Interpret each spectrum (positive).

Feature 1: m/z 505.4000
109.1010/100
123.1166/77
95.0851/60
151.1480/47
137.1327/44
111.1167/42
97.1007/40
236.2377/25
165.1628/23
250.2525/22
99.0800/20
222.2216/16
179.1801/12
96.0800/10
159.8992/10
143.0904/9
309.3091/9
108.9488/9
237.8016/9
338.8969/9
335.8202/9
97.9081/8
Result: Tentative formulas, best first: C30H53N2O4+ (71% of fragment height). Top candidate: [M+H]+ of C30H52N2O4. If C30H53N2O4+: peaks explained: 250.2525 C17H32N+, 236.2377 C16H30N+, 222.2216 C15H28N+, 179.1801 C13H23+, 165.1628 C12H21+, 151.1480 C11H19+, 137.1327 C10H17+, 123.1166 C9H15+, 111.1167 C8H15+, 109.1010 C8H13+, 99.0800 C6H11O+, 97.1007 C7H13+, 96.0800 C6H10N+, 95.0851 C7H11+. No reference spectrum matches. Eluted at 3970 s.

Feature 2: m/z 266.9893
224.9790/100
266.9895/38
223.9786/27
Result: Reads as inorganic or metal-containing ion. Eluted at 3976 s.

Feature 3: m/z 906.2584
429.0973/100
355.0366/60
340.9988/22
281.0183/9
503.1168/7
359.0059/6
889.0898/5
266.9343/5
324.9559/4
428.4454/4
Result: Reads as siloxane background ion. A better scan would help confirm this. Eluted at 3982 s.

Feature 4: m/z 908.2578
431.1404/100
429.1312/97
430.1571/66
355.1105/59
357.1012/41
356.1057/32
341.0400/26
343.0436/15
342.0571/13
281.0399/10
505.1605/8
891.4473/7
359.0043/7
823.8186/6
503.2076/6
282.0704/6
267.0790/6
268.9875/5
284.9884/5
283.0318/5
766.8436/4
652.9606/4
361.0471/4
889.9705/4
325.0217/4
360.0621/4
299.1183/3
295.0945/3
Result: Reads as siloxane background ion. A better scan would help confirm this. Eluted at 3984 s.

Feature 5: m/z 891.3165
184.0732/100
125.0003/7
607.0196/5
340.0433/5
858.5091/4
276.2346/4 C15H34NOS+
757.7543/4
550.7817/4
211.2250/4
132.0399/4
245.1348/4
165.1031/3
Result: Tentative composition C43H53ClN8O7PS+. Eluted at 3990 s.

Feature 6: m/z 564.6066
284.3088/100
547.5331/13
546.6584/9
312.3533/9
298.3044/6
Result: Tentative composition C38H78NO+. A better scan would help confirm this. Eluted at 4016 s.

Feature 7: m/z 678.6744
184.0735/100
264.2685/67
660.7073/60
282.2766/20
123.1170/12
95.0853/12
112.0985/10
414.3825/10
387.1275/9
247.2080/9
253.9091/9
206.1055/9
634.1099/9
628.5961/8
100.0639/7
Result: Low-mass fragments fit 123.1170 C9H15+, 95.0853 C7H11+. No formula scored well. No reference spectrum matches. Eluted at 4026 s.

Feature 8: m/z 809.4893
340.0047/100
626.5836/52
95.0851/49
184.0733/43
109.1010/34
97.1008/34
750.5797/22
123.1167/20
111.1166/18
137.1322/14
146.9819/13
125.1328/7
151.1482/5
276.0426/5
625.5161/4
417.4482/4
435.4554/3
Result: Low-mass fragments fit 151.1482 C11H19+, 137.1322 C10H17+, 125.1328 C9H17+, 123.1167 C9H15+, 111.1166 C8H15+, 109.1010 C8H13+, 97.1008 C7H13+, 95.0851 C7H11+. No formula scored well. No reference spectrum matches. Eluted at 4041 s.

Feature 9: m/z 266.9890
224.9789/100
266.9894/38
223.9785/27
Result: Reads as inorganic or metal-containing ion. Eluted at 4063 s.

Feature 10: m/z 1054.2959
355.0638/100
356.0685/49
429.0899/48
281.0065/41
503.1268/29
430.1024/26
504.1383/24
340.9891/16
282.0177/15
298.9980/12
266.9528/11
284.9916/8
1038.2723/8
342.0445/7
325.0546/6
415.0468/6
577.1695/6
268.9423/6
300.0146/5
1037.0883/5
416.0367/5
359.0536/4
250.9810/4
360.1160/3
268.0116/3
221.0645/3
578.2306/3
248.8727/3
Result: Reads as siloxane background ion. A better scan would help confirm this. Eluted at 4097 s.

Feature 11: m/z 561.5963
561.5958/100 precursor
123.1168/56 C9H15+
109.1011/49 C8H13+
97.1009/30 C7H13+
137.1326/29 C10H17+
95.0852/28 C7H11+
165.1640/21 C12H21+
111.1169/19 C8H15+
141.1275/17 C9H17O+
151.1481/17 C11H19+
125.1324/12 C9H17+
264.2684/11
155.1430/9 C10H19O+
225.2217/9 C15H29O+
292.2996/8
197.1902/8 C13H25O+
169.1598/7
99.0803/7 C6H11O+
211.2062/6 C14H27O+
113.0960/6 C7H13O+
179.1802/6 C13H23+
543.5914/6
253.2511/6
183.1747/5 C12H23O+
295.2974/5
193.1956/4 C14H25+
351.3607/4 C24H47O+
267.2701/4
Result: Tentative composition C39H77O+. Eluted at 4114 s.
Chance of each structure for C39H76O [M+H]+: nonatriacont-30-en-2-one, CCCCCCCCC=CCCCCCCCCCCCCCCCCCCCCCCCCCCCC(C)=O, p=35%; something else, p=65%

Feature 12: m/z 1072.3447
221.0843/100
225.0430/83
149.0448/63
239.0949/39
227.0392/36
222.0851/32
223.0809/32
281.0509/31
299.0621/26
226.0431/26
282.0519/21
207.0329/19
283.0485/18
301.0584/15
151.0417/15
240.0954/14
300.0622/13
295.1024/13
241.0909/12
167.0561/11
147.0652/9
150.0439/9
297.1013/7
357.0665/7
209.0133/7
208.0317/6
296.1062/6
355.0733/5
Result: Low-mass fragments fit 167.0561 C6H7N4O2+, 147.0652 C6H11O4+. No formula scored well. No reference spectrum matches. Eluted at 4135 s.

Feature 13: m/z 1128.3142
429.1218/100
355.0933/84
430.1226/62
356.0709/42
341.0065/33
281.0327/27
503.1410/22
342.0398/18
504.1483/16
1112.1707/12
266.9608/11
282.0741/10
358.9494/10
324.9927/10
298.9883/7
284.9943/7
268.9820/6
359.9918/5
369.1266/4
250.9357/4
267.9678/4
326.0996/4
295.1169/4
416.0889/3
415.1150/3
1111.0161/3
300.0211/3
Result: Reads as siloxane background ion. A better scan would help confirm this. Eluted at 4137 s.

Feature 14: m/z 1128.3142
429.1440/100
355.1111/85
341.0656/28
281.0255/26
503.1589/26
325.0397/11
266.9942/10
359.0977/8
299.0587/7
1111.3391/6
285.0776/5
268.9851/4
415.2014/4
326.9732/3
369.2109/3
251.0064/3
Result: Reads as siloxane background ion. A better scan would help confirm this. Eluted at 4139 s.

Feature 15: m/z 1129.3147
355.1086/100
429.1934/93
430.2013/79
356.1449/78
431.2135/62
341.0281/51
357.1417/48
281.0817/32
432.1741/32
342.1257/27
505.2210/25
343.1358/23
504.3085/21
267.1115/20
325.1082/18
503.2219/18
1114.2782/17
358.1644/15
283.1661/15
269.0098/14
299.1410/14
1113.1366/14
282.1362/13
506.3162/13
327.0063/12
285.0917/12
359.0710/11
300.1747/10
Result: Reads as siloxane background ion. A better scan would help confirm this. Eluted at 4140 s.

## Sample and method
Species: Homo sapiens
Instrument: LTQ Orbitrap Velos
This injection: treatment: icMERS-CoV infection; material: primary lung fibroblasts; time: 24 h; method: lipidomics LC-MS/MS, positive mode, HSS T3, LTQ Orbitrap Velos
Dataset: Primary human fibroblasts lipidome response to an icMERS coronavirus
Keywords: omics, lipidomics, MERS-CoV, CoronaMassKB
